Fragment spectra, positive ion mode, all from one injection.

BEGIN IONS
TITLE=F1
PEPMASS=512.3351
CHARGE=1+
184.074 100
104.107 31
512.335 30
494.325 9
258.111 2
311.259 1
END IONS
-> Tentatively the lipid LPC 16:0;O (C24H50NO8P, [M+H]+). Retention time: 213 s.
Annotated peaks: 104.107 C5H14NO+ | 184.074 C5H15NO4P+ | 494.325 C24H49NO7P+ | 512.335 C24H51NO8P+ (precursor)

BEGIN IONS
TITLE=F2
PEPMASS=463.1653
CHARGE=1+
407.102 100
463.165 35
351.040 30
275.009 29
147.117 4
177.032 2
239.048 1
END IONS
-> Neutral losses: C4H8 to 407.102. Ranked ion formulas (unconfirmed): C21H27N4O6S+ (100% of fragment height). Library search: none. Retention time: 258 s.

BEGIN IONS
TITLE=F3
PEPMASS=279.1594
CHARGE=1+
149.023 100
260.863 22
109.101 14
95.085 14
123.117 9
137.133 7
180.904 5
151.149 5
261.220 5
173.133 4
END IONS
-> Likely formula C16H22O4 ([M+H]+, ion C16H23O4+). Retention time: 248 s.
Chance of each structure for C16H22O4 [M+H]+: Dibutyl phthalate, CCCCOC(=O)c1ccccc1C(=O)OCCCC 30% | Diisobutyl phthalate, CC(C)COC(=O)c1ccccc1C(=O)OCC(C)C 7% | MEHP, CCCCC(CC)COC(=O)c1ccccc1C(=O)O 5% | something else 58%
Annotated peaks: 95.085 C7H11+ | 109.101 C8H13+ | 123.117 C9H15+ | 137.133 C10H17+ | 149.023 C8H5O3+ | 173.133 C13H17+

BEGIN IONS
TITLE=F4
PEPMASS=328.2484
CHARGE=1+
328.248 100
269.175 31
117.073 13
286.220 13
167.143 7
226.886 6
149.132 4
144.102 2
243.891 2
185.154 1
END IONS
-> The ion is C18H34NO4+. This scan alone may not settle the call. Retention time: 208 s.
Annotated peaks: 144.102 C7H14NO2+ | 149.132 C11H17+ | 167.143 C11H19O+ | 185.154 C11H21O2+ | 269.175 C15H25O4+ | 328.248 C18H34NO4+ (precursor)

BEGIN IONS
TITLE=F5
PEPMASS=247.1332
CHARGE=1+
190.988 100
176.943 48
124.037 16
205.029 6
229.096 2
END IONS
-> The ion is C15H19O3+. This scan alone may not settle the call. Some main peaks are unassigned, so the spectrum may be mixed. Retention time: 252 s.

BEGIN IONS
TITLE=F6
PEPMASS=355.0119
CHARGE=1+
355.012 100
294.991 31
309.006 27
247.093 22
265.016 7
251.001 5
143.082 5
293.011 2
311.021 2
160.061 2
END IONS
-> Neutral losses: CH2O2 to 309.006, C2H4O2 to 294.991. Low-mass fragments fit 143.082 C6H11N2O2+. No confident formula. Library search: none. Retention time: 133 s.

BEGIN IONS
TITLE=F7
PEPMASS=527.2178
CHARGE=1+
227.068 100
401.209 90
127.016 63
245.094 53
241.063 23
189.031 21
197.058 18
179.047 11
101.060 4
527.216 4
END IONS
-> Likely formula C22H40O10P2 ([M+H]+, ion C22H41O10P2+). Retention time: 250 s.
Chance of each structure for C22H40O10P2 [M+H]+: COP(=O)(OC)OCC(CO)(CO)COP(=O)(OC)Oc1ccc(C(C)(C)C)cc1C(C)(C)C (in silico) 14% | something else 86%
Annotated peaks: 101.060 C5H9O2+ | 127.016 C2H8O4P+ | 179.047 C6H12O4P+ | 189.031 C7H10O4P+ | 197.058 C6H14O5P+ | 227.068 C7H16O6P+ | 241.063 C11H14O4P+ | 245.094 C11H18O4P+ | 401.209 C20H34O6P+ | 527.216 C22H41O10P2+ (precursor)

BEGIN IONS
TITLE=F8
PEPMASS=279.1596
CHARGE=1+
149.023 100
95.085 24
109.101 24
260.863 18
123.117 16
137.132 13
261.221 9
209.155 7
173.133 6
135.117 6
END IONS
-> Likely formula C16H22O4 ([M+H]+, ion C16H23O4+). This scan alone may not settle the call. Retention time: 237 s.
Chance of each structure for C16H22O4 [M+H]+: Dibutyl phthalate, CCCCOC(=O)c1ccccc1C(=O)OCCCC 25% | something else 75%
Annotated peaks: 95.085 C7H11+ | 109.101 C8H13+ | 123.117 C9H15+ | 135.117 C10H15+ | 137.132 C10H17+ | 149.023 C8H5O3+ | 173.133 C13H17+

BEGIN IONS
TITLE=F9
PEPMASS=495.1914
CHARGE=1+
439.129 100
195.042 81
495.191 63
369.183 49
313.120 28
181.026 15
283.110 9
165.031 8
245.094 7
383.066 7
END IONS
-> Neutral losses: C4H8 to 439.129. Ranked ion formulas (unconfirmed): C21H37O9P2+ (100% of fragment height). If right, neutral C21H36O9P2, [M+H]+. Under C21H37O9P2+: peaks explained: 439.129 C17H29O9P2+, 383.066 C13H21O9P2+, 369.183 C19H30O5P+, 313.120 C15H22O5P+, 283.110 C14H20O4P+, 245.094 C11H18O4P+, 195.042 C6H12O5P+, 181.026 C5H10O5P+, 165.031 C5H10O4P+. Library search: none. Retention time: 256 s.

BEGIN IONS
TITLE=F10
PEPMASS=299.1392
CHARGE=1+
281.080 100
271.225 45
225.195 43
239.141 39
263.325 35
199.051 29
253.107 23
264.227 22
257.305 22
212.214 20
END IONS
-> Ion formula probably C17H19N2O3+. This scan alone may not settle the call. Some main peaks are unassigned, so the spectrum may be mixed. Retention time: 185 s.

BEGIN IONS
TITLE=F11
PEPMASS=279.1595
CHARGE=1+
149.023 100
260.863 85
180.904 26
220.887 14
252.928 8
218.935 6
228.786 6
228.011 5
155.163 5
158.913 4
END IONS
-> The ion is C16H23O4+. This scan alone may not settle the call. Retention time: 117 s.

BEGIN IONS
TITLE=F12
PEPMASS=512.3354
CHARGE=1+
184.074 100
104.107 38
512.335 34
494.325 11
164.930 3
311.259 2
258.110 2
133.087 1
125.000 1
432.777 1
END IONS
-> Tentatively the lipid LPC 16:0;O (C24H50NO8P, [M+H]+). Retention time: 226 s.
Annotated peaks: 104.107 C5H14NO+ | 184.074 C5H15NO4P+ | 494.325 C24H49NO7P+ | 512.335 C24H51NO8P+ (precursor)

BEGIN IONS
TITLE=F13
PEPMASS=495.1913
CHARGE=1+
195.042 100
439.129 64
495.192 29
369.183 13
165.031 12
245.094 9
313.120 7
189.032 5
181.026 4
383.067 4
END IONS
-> Neutral losses: C4H8 to 439.129. Ranked ion formulas (unconfirmed): C21H37O9P2+ (100% of fragment height). If right, neutral C21H36O9P2, [M+H]+. Under C21H37O9P2+: main product ions: 439.129 C17H29O9P2+, 383.067 C13H21O9P2+, 369.183 C19H30O5P+, 313.120 C15H22O5P+, 245.094 C11H18O4P+, 195.042 C6H12O5P+, 189.032 C7H10O4P+, 181.026 C5H10O5P+, 165.031 C5H10O4P+. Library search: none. Retention time: 282 s.

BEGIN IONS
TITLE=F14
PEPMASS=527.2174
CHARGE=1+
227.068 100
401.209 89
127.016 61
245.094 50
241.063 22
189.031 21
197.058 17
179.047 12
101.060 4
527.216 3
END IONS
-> Likely formula C22H40O10P2 ([M+H]+, ion C22H41O10P2+). Retention time: 270 s.
Chance of each structure for C22H40O10P2 [M+H]+: COP(=O)(OC)OCC(CO)(CO)COP(=O)(OC)Oc1ccc(C(C)(C)C)cc1C(C)(C)C (in silico) 14% | something else 86%
Annotated peaks: 101.060 C5H9O2+ | 127.016 C2H8O4P+ | 179.047 C6H12O4P+ | 189.031 C7H10O4P+ | 197.058 C6H14O5P+ | 227.068 C7H16O6P+ | 241.063 C11H14O4P+ | 245.094 C11H18O4P+ | 401.209 C20H34O6P+ | 527.216 C22H41O10P2+ (precursor)

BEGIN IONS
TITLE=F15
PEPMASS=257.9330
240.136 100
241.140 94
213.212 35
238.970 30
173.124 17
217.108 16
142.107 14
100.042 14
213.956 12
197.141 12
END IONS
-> Reads as inorganic or metal-containing ion. This scan alone may not settle the call. Retention time: 112 s.

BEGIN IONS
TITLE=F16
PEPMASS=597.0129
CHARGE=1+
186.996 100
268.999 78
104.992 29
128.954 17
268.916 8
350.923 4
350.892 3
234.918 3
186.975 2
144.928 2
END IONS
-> Reads as salt cluster ion (C14H21O14Na8+). Retention time: 171 s.

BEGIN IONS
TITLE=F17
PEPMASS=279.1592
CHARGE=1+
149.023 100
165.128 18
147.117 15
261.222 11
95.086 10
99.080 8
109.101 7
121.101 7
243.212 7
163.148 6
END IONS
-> Likely formula C16H22O4 ([M+H]+, ion C16H23O4+). Retention time: 298 s.
Chance of each structure for C16H22O4 [M+H]+: Dibutyl phthalate, CCCCOC(=O)c1ccccc1C(=O)OCCCC 30% | Diisobutyl phthalate, CC(C)COC(=O)c1ccccc1C(=O)OCC(C)C 9% | MEHP, CCCCC(CC)COC(=O)c1ccccc1C(=O)O 7% | Octyl hydrogen phthalate, CCCCCCCCOC(=O)c1ccccc1C(=O)O 5% | something else 49%
Annotated peaks: 95.086 C7H11+ | 99.080 C6H11O+ | 109.101 C8H13+ | 121.101 C9H13+ | 147.117 C11H15+ | 149.023 C8H5O3+ | 163.148 C12H19+ | 165.128 C11H17O+

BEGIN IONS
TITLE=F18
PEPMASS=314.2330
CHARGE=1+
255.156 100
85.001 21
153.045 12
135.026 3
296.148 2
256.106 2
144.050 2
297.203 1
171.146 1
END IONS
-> Ion formula probably C17H32NO4+. This scan alone may not settle the call. Some main peaks are unassigned, so the spectrum may be mixed. Retention time: 190 s.

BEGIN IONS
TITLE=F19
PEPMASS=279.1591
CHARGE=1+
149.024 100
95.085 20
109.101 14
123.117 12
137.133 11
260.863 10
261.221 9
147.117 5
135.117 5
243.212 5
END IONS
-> Likely formula C16H22O4 ([M+H]+, ion C16H23O4+). Likely class: Benzene and substituted derivatives. This scan alone may not settle the call. Retention time: 276 s.
Chance of each structure for C16H22O4 [M+H]+: Dibutyl phthalate, CCCCOC(=O)c1ccccc1C(=O)OCCCC 12% | Diisobutyl phthalate, CC(C)COC(=O)c1ccccc1C(=O)OCC(C)C 4% | Octyl hydrogen phthalate, CCCCCCCCOC(=O)c1ccccc1C(=O)O 4% | something else 80%
Annotated peaks: 95.085 C7H11+ | 109.101 C8H13+ | 123.117 C9H15+ | 135.117 C10H15+ | 137.133 C10H17+ | 147.117 C11H15+ | 149.024 C8H5O3+

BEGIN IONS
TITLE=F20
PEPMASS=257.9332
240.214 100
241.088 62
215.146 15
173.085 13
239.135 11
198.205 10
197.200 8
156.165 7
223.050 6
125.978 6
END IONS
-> Reads as inorganic or metal-containing ion. This scan alone may not settle the call. Retention time: 99 s.

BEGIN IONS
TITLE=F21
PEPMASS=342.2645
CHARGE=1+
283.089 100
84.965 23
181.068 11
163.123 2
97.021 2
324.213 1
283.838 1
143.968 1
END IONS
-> Ion formula probably C19H36NO4+. This scan alone may not settle the call. Some main peaks are unassigned, so the spectrum may be mixed. Retention time: 237 s.

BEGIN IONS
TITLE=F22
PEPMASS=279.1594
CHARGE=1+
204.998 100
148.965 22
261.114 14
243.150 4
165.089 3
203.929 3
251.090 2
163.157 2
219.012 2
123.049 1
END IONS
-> The ion is C16H23O4+. This scan alone may not settle the call. Some main peaks are unassigned, so the spectrum may be mixed. Retention time: 286 s.

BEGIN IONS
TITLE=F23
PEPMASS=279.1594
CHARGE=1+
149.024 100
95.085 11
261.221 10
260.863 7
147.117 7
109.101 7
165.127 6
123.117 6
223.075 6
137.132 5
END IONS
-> Likely formula C16H22O4 ([M+H]+, ion C16H23O4+). Likely class: Benzene and substituted derivatives. Retention time: 285 s.
Chance of each structure for C16H22O4 [M+H]+: Dibutyl phthalate, CCCCOC(=O)c1ccccc1C(=O)OCCCC 30% | Diisobutyl phthalate, CC(C)COC(=O)c1ccccc1C(=O)OCC(C)C 10% | MEHP, CCCCC(CC)COC(=O)c1ccccc1C(=O)O 4% | something else 56%
Annotated peaks: 95.085 C7H11+ | 109.101 C8H13+ | 123.117 C9H15+ | 137.132 C10H17+ | 147.117 C11H15+ | 149.024 C8H5O3+ | 165.127 C11H17O+

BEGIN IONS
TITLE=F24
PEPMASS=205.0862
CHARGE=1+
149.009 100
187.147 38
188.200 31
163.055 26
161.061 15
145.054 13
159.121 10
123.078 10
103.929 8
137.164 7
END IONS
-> Ion formula probably C12H13O3+. This scan alone may not settle the call. Some main peaks are unassigned, so the spectrum may be mixed. Retention time: 229 s.

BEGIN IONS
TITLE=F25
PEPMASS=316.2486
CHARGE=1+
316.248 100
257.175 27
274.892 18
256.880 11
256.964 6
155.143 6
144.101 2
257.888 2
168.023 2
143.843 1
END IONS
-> The ion is C17H34NO4+. Retention time: 221 s.

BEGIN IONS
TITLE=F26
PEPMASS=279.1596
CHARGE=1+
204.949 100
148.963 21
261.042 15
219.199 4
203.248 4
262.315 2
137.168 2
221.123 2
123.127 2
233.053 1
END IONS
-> Ion formula probably C16H23O4+. This scan alone may not settle the call. Some main peaks are unassigned, so the spectrum may be mixed. Retention time: 107 s.

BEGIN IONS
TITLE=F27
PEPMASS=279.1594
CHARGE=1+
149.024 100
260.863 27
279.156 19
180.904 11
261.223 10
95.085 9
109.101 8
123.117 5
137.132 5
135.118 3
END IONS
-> Likely formula C16H22O4 ([M+H]+, ion C16H23O4+). Likely class: Benzene and substituted derivatives. Retention time: 223 s.
Chance of each structure for C16H22O4 [M+H]+: Dibutyl phthalate, CCCCOC(=O)c1ccccc1C(=O)OCCCC 30% | MEHP, CCCCC(CC)COC(=O)c1ccccc1C(=O)O 11% | Diisobutyl phthalate, CC(C)COC(=O)c1ccccc1C(=O)OCC(C)C 10% | Octyl hydrogen phthalate, CCCCCCCCOC(=O)c1ccccc1C(=O)O 6% | something else 43%
Annotated peaks: 95.085 C7H11+ | 109.101 C8H13+ | 123.117 C9H15+ | 137.132 C10H17+ | 149.024 C8H5O3+

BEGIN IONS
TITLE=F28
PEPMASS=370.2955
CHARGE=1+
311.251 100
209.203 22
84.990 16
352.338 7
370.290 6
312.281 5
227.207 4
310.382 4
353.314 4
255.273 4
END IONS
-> Ion formula probably C21H40NO4+. This scan alone may not settle the call. Some main peaks are unassigned, so the spectrum may be mixed. Retention time: 312 s.

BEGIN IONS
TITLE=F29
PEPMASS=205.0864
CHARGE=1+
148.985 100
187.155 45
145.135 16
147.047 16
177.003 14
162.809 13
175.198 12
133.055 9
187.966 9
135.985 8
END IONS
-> Ion formula probably C12H13O3+. This scan alone may not settle the call. Some main peaks are unassigned, so the spectrum may be mixed. Retention time: 240 s.

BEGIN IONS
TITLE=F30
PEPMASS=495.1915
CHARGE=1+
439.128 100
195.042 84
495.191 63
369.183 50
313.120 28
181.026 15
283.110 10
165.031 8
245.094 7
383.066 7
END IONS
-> Neutral losses: C4H8 to 439.128. Ranked ion formulas (unconfirmed): C21H37O9P2+ (98% of fragment height). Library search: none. Retention time: 244 s.

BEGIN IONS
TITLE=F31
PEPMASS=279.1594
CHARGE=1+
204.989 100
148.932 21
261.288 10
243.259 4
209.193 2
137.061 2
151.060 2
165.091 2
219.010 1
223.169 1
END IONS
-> Ion formula probably C16H23O4+. This scan alone may not settle the call. Some main peaks are unassigned, so the spectrum may be mixed. Retention time: 263 s.

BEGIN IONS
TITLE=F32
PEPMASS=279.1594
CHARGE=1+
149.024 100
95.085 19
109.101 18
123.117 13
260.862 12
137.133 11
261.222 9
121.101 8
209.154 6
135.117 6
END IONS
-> Likely formula C16H22O4 ([M+H]+, ion C16H23O4+). Likely class: Benzene and substituted derivatives. Retention time: 262 s.
Chance of each structure for C16H22O4 [M+H]+: Dibutyl phthalate, CCCCOC(=O)c1ccccc1C(=O)OCCCC 30% | Diisobutyl phthalate, CC(C)COC(=O)c1ccccc1C(=O)OCC(C)C 7% | MEHP, CCCCC(CC)COC(=O)c1ccccc1C(=O)O 5% | something else 58%
Annotated peaks: 95.085 C7H11+ | 109.101 C8H13+ | 121.101 C9H13+ | 123.117 C9H15+ | 135.117 C10H15+ | 137.133 C10H17+ | 149.024 C8H5O3+ | 209.154 C13H21O2+

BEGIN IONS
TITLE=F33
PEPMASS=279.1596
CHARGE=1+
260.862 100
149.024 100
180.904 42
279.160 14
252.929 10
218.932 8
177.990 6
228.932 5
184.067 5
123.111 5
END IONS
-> The ion is C16H23O4+. This scan alone may not settle the call. Retention time: 106 s.

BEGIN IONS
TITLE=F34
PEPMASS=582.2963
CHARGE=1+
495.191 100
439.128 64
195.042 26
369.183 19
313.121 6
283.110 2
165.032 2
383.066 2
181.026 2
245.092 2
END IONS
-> Ranked ion formulas (unconfirmed): C35H40N3O5+ (96% of fragment height). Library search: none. Retention time: 271 s.

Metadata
Organism: Homo sapiens
Instrument: LTQ Velos ETD
Sample: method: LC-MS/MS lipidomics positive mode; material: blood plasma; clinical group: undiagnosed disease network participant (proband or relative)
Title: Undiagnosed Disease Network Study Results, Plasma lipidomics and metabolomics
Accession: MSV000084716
